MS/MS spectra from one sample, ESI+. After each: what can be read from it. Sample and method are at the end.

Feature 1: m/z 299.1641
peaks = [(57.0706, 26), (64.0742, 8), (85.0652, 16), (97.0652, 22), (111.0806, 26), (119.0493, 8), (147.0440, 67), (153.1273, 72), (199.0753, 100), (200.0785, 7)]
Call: Fragments with one fitting formula: 153.1273 C10H17O+, 111.0806 C7H11O+, 97.0652 C6H9O+, 85.0652 C5H9O+, 57.0706 C4H9+. Retention time: 357 s.

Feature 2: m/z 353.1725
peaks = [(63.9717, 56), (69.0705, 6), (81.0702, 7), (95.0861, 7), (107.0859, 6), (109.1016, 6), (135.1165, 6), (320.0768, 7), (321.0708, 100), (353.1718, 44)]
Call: Fragments with one fitting formula: 135.1165 C10H15+, 109.1016 C8H13+, 107.0859 C8H11+, 95.0861 C7H11+, 81.0702 C6H9+, 69.0705 C5H9+. Retention time: 358 s.

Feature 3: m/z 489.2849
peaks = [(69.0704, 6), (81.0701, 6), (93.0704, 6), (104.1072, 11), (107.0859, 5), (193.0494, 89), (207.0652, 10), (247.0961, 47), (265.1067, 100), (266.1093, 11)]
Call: Fragments with one fitting formula: 107.0859 C8H11+, 104.1072 C5H14NO+, 93.0704 C7H9+, 81.0701 C6H9+, 69.0704 C5H9+. Retention time: 358 s.

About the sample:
Species: Euphorbiaceae
Mass spectrometer: Q-Exactive Plus
Preparation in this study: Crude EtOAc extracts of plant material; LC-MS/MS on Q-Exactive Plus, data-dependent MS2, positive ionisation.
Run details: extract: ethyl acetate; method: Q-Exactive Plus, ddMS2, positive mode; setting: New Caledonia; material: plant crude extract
Project: New Caledonian Euphorbiaceae part2
MassIVE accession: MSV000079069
